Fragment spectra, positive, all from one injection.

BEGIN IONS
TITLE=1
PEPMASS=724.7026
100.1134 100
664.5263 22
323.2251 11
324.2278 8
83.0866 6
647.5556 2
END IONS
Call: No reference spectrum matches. Formula: undetermined. By mass alone: 100.1134 C6H14N+, 83.0866 C6H11+. tR 8.9 min.

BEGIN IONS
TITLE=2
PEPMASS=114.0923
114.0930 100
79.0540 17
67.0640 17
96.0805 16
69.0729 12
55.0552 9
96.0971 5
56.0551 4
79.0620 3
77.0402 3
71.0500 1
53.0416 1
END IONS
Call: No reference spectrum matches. Formula: undetermined. By mass alone: 96.0805 C6H10N+, 71.0500 C4H7O+, 55.0552 C4H7+. tR 4.5 min.

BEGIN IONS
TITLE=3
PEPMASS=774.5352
339.2892 100 C21H39O3+
387.2883 86 C25H39O3+
633.5240 42
388.2594 41 C20H39NO4P+
184.0729 32 C5H15NO4P+
589.5555 25 C39H73O3+
338.3056 19 C21H40NO2+
716.5455 18
389.3077 15 C25H41O3+
575.5037 12 C37H67O4+
602.5173 11 C38H68NO4+
716.5735 10
386.2445 9 C20H37NO4P+
510.3099 8
746.5668 6
436.2717 6
385.2682 5
340.2948 5
361.2765 4 C23H37O3+
765.5660 3
757.5903 3
419.2592 3
577.5381 3
341.2975 3
185.0751 3
307.2927 3
739.5820 3
390.2757 3
END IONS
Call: Tentative composition C45H77NO7P+. This scan alone may not settle the call. tR 6.6 min.

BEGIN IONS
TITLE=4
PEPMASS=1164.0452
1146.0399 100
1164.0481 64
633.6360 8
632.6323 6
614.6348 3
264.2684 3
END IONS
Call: Tentative composition C72H140NO9+. The selected precursor is its M+1 isotope peak. tR 11.0 min.

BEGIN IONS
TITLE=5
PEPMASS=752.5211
752.5185 100 C40H76NNaO8P+ precursor
693.4540 12
569.4532 11
184.0715 2
146.9813 2 C2H5NaO4P+
547.4608 2
694.5259 1
750.1147 1
694.5452 1
693.4074 1
611.9788 1
547.4835 1
413.2129 1
717.3320 1
100.1119 1 C6H14N+
671.2295 1
358.3247 1
END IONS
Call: The ion is C40H76NNaO8P+. tR 5.8 min.

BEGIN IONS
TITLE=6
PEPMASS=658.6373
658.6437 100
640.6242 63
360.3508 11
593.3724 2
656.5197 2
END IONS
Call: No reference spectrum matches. Candidate ion formulas, none certain: C40H84NO5+ 0.54. If right, neutral C40H83NO5, [M+H]+. Assuming C40H84NO5+: fragment formulas: 640.6242 C40H82NO4+, 360.3508 C21H46NO3+. tR 9.3 min.

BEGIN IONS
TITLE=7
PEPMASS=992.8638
907.7642 100 C58H101NO6+•
59.0625 43
411.0515 28
932.7237 16
605.0831 13
879.7314 11 C56H97NO6+•
933.6694 8
932.7939 8
932.6869 7
578.5381 6
130.1241 6 C7H16NO+
217.0189 6
910.7841 6 C58H104NO6+ loss of C6H10
184.0745 5
975.7190 5
933.7117 5
905.7358 5
END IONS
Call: Tentative composition C64H114NO6+. tR 10.5 min.

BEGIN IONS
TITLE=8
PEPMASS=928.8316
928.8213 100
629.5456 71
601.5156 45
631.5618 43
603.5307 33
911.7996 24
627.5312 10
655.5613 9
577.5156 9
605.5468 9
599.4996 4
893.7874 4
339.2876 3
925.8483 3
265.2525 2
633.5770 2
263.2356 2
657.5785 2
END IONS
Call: Tentative composition C59H110NO6+. The call may need more than this one scan. tR 10.8 min.

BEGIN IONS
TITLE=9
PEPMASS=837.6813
837.6810 100 C47H95N2NaO6P+ precursor
778.6072 20 C44H86NNaO6P+ loss of C3H9N
654.6141 10
835.0006 1
END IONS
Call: Probably SM 42:1;O2, C47H95N2O6P, as [M+Na]+. tR 8.6 min.

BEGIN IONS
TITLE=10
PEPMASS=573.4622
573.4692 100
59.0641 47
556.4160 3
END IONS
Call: Tentative composition C35H66KO3+. This ion alone may not settle the call. tR 7.4 min.

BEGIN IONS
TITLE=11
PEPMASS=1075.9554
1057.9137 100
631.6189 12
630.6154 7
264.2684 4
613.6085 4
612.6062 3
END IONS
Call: Tentative composition C66H127N2O8+. Much of the strong signal is not assigned to this ion. tR 10.0 min.

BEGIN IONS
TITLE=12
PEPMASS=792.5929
734.5656 100 C44H79O6P+•
792.5902 63 C46H83NO7P+ precursor
184.0737 24 C5H15NO4P+
651.5326 4
607.5545 4
END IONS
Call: C46H83NO7P+; most likely C46H82NO7P as [M+H]+. No structure assigned. tR 6.8 min.

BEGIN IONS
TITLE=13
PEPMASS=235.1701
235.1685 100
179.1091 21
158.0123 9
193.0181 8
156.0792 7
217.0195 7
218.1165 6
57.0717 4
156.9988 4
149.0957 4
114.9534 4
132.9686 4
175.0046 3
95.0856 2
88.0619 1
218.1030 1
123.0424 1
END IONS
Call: Tentative composition C15H23O2+. The call may need more than this one scan. tR 5.1 min.

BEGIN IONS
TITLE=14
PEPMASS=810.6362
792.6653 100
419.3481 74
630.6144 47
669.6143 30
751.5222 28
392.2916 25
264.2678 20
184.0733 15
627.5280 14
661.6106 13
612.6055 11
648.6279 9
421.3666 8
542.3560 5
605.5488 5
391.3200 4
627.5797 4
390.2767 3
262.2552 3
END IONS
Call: Tentative composition C47H89NO7P+. This ion alone may not settle the call. tR 8.6 min.

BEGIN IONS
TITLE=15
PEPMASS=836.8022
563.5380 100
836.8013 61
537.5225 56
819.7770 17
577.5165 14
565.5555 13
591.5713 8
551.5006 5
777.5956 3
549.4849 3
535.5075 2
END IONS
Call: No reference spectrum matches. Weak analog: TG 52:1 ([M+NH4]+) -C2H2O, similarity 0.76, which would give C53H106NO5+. Formula: undetermined. Mass differences fit NH3 to 819.7770. tR 11.0 min.

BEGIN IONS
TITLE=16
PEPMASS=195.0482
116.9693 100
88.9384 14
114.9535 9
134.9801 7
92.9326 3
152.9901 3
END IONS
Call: Reads as inorganic or metal-containing ion. tR 8.6 min.

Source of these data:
Source: Mus musculus
Study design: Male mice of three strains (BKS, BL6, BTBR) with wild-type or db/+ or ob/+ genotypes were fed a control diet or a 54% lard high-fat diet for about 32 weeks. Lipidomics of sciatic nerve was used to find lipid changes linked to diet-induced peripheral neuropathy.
Run details: material: sciatic nerve; treatment: control diet; method: QTOF positive mode; strain: BL6 (C57BL/6J); genotype: wild type; time: 36 weeks of age
Project: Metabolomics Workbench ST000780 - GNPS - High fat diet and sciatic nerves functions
